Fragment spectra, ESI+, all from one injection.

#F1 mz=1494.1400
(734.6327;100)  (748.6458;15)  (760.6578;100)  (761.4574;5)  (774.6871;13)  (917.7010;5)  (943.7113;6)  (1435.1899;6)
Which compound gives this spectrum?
Best ion formula, uncertain: C80H164N2NaO16P2+. This ion alone may not settle the call. Some main peaks are unassigned, so the spectrum may be mixed. Observed at 55.2 min.

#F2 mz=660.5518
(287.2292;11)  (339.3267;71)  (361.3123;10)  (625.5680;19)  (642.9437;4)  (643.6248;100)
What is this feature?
Best ion formula, uncertain: C41H74NO5+. This scan alone may not settle the call. Some main peaks are unassigned, so the spectrum may be mixed. Observed at 56.7 min.

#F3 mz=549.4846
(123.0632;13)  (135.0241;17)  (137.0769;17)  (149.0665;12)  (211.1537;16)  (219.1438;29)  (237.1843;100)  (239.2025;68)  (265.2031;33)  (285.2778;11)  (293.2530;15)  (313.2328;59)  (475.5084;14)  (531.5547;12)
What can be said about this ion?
The ion is C35H65O4+. This scan alone may not settle the call. Observed at 56.0 min.

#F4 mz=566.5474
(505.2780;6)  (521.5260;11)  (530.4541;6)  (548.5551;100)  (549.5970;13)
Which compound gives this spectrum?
Best ion formula, uncertain: C36H72NO3+. Observed at 56.5 min.

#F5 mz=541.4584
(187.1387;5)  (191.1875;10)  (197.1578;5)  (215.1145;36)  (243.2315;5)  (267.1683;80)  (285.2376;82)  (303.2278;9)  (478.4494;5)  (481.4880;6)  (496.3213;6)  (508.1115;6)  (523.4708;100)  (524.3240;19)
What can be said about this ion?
The ion is C36H61O3+. This scan alone may not settle the call. Some main peaks are unassigned, so the spectrum may be mixed. Observed at 56.5 min.

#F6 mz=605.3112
(159.0249;4)  (215.0937;10)  (223.0275;8) [C7H13O4P2+]  (241.0915;10)  (243.1446;6)  (271.1946;40)  (279.0702;40)  (297.1007;13) [C11H23O5P2+]  (335.1994;100) [C23H27O2+]  (353.1964;4)  (437.1144;5)  (493.2323;21)  (549.3063;61)
What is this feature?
Likely Bis (2,4-di-tert-butylphenyl) pentaerythritol diphosphite, CC(C)(C)c1ccc(OP2OCC3(CO2)COP(Oc2ccc(C(C)(C)C)cc2C(C)(C)C)OC3)c(C(C)(C)C)c1 (C33H50O6P2, [M+H]+). This scan alone may not settle the call. Observed at 53.8 min.
Structure candidates for C33H50O6P2 [M+H]+, most likely first: Bis (2,4-di-tert-butylphenyl) pentaerythritol diphosphite, CC(C)(C)c1ccc(OP2OCC3(CO2)COP(Oc2ccc(C(C)(C)C)cc2C(C)(C)C)OC3)c(C(C)(C)C)c1 73%; not listed 27%

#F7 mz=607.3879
(327.0766;5) [C18H16O4P+]  (383.1390;30) [C22H24O4P+]  (439.2012;85) [C26H32O4P+]  (495.2635;100) [C30H40O4P+]  (551.3260;4) [C34H48O4P+ loss of C4H8]
What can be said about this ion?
Likely formula C38H55O4P ([M+H]+, ion C38H56O4P+). Observed at 56.1 min.
Structure candidates for C38H55O4P [M+H]+, most likely first: CC(C)(C)c1ccc(OP(=O)(Oc2ccc(C(C)(C)C)cc2C(C)(C)C)Oc2ccc(C(C)(C)C)cc2C(C)(C)C)cc1 (in silico) 16%; (2-tert-butylphenyl) bis(2,4-ditert-butylphenyl) phosphate, CC(C)(C)c1ccc(OP(=O)(Oc2ccccc2C(C)(C)C)Oc2ccc(C(C)(C)C)cc2C(C)(C)C)c(C(C)(C)C)c1 4%; not listed 80%

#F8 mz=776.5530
(184.0384;25) [C11H6NO2+]  (364.2735;10)  (385.3056;26)  (387.3336;36)  (388.2809;4)  (390.3096;100) [C21H45NO3P+]  (391.2496;5)  (392.2934;71) [C27H38NO+]  (413.3584;6)  (416.3057;10)  (635.6189;12)  (651.6002;4)  (716.5118;4)  (758.6482;37)
What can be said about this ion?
Best ion formula, uncertain: C45H79NO7P+. Observed at 54.8 min.

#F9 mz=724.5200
(361.3216;32)  (364.2816;100) [C22H38NO3+]  (600.5583;8)  (706.6029;16)
Which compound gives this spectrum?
The ion is C41H75NO7P+. Likely class: Glycerophospholipids. This scan alone may not settle the call. Observed at 54.3 min.

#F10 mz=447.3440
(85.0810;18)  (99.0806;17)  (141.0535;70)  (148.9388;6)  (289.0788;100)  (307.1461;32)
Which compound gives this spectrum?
Best ion formula, uncertain: C28H47O4+. Some main peaks are unassigned, so the spectrum may be mixed. Observed at 55.8 min.

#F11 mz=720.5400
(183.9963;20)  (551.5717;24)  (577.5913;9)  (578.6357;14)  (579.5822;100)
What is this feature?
Best ion formula, uncertain: C39H77NO8P+. The selected precursor is its M+2 isotope peak. Observed at 53.7 min.

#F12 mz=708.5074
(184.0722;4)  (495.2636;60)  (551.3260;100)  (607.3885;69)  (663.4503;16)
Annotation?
Neutral losses: C2H7N to 663.4503. Tentative formulas, best first: C44H71NO4P+ 0.11. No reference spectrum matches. Observed at 55.9 min.

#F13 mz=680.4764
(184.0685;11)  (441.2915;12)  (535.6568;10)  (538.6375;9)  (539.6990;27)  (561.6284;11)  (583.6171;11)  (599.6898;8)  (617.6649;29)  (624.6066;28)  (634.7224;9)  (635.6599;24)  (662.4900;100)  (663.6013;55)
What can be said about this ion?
Best ion formula, uncertain: C42H67NO4P+. This ion alone may not settle the call. Some main peaks are unassigned, so the spectrum may be mixed. Observed at 55.9 min.

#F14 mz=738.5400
(184.0366;7) [C4H11NO5P+]  (361.2936;30)  (378.2902;100)  (720.6292;16)
Best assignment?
Best ion formula, uncertain: C42H77NO7P+. This scan alone may not settle the call. Observed at 54.5 min.

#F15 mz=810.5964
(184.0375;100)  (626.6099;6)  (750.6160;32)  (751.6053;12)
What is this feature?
The ion is C46H85NO8P+. Observed at 55.6 min.

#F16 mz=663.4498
(439.2016;14) [C26H32O4P+]  (495.2638;100) [C30H40O4P+]  (551.3259;65) [C34H48O4P+]  (607.3884;16) [C38H56O4P+ loss of C4H8]
Identity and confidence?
Likely Tris(2,4-di-tert-butylphenyl)phosphate, CC(C)(C)c1ccc(OP(=O)(Oc2ccc(C(C)(C)C)cc2C(C)(C)C)Oc2ccc(C(C)(C)C)cc2C(C)(C)C)c(C(C)(C)C)c1 (C42H63O4P, [M+H]+). Likely class: Organic phosphoric acids and derivatives. Observed at 55.8 min.
Structure candidates for C42H63O4P [M+H]+, most likely first: Tris(2,4-di-tert-butylphenyl)phosphate, CC(C)(C)c1ccc(OP(=O)(Oc2ccc(C(C)(C)C)cc2C(C)(C)C)Oc2ccc(C(C)(C)C)cc2C(C)(C)C)c(C(C)(C)C)c1 80%; tris(3,5-ditert-butylphenyl) phosphate, CC(C)(C)c1cc(OP(=O)(Oc2cc(C(C)(C)C)cc(C(C)(C)C)c2)Oc2cc(C(C)(C)C)cc(C(C)(C)C)c2)cc(C(C)(C)C)c1 4%; not listed 16%

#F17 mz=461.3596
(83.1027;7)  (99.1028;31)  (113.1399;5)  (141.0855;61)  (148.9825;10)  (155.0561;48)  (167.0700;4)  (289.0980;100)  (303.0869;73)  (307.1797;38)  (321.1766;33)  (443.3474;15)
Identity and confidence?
Best ion formula, uncertain: C29H49O4+. This scan alone may not settle the call. Some main peaks are unassigned, so the spectrum may be mixed. Observed at 55.0 min.

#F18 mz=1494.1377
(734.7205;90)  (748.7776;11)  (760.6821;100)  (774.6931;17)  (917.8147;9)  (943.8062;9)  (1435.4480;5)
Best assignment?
Best ion formula, uncertain: C80H164N2NaO16P2+. This ion alone may not settle the call. Some main peaks are unassigned, so the spectrum may be mixed. Observed at 54.1 min.

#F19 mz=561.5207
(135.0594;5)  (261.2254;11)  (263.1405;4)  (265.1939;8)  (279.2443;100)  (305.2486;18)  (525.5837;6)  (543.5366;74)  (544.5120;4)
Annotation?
Best ion formula, uncertain: C37H69O3+. This scan alone may not settle the call. Some main peaks are unassigned, so the spectrum may be mixed. Observed at 55.9 min.

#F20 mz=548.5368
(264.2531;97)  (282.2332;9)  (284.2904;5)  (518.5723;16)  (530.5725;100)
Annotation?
The ion is C36H70NO2+. This scan alone may not settle the call. Some main peaks are unassigned, so the spectrum may be mixed. Observed at 56.4 min.

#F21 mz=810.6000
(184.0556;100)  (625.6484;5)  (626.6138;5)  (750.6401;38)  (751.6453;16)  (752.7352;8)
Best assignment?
Best ion formula, uncertain: C46H85NO8P+. This scan alone may not settle the call. Some main peaks are unassigned, so the spectrum may be mixed. Observed at 56.6 min.

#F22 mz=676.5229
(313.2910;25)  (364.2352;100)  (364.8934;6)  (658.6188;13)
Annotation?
The ion is C37H75NO7P+. This scan alone may not settle the call. Observed at 55.4 min.

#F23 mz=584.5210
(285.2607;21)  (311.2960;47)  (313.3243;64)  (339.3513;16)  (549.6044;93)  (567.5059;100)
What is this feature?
Best ion formula, uncertain: C35H70NO5+. This scan alone may not settle the call. Some main peaks are unassigned, so the spectrum may be mixed. Observed at 55.9 min.

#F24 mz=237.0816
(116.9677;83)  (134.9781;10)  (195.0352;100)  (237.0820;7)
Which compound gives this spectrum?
Likely calcium adduct ion: CaC8H21O3S+. Observed at 55.7 min.

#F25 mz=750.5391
(361.3428;9)  (364.3087;100)  (365.2528;4)  (387.3251;41) [C26H43O2+]  (390.3393;37)  (392.2926;5)  (609.6331;7)  (732.6201;23)
Annotation?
The ion is C43H77NO7P+. This scan alone may not settle the call. Observed at 54.4 min.

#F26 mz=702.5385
(313.2996;6)  (339.3277;31)  (364.2580;100) [C18H39NO4P+]  (364.8622;6)  (390.2849;31)  (684.5983;21)
Which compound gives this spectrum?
Best ion formula, uncertain: C39H77NO7P+. Observed at 55.6 min.

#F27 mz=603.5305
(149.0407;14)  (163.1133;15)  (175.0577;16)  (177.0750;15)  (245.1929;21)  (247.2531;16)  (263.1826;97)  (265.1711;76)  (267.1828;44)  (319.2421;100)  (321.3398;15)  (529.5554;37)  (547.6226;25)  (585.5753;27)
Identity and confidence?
The ion is C39H71O4+. This scan alone may not settle the call. Observed at 54.8 min.

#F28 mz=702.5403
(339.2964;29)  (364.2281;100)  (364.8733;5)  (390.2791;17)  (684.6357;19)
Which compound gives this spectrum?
Best ion formula, uncertain: C39H77NO7P+. This scan alone may not settle the call. Observed at 56.6 min.

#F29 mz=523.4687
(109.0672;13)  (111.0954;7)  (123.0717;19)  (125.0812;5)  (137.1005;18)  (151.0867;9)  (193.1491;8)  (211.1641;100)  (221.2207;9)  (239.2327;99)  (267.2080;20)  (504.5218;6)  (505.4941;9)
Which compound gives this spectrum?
The ion is C33H63O4+. This scan alone may not settle the call. Some main peaks are unassigned, so the spectrum may be mixed. Observed at 55.6 min.

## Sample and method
Organism: Mus musculus
Mass spectrometer: LTQ Orbitrap Velos
Run details: method: lipidomics LC-MS/MS positive mode, LTQ Orbitrap Velos; material: lung; time: 1 days
Title: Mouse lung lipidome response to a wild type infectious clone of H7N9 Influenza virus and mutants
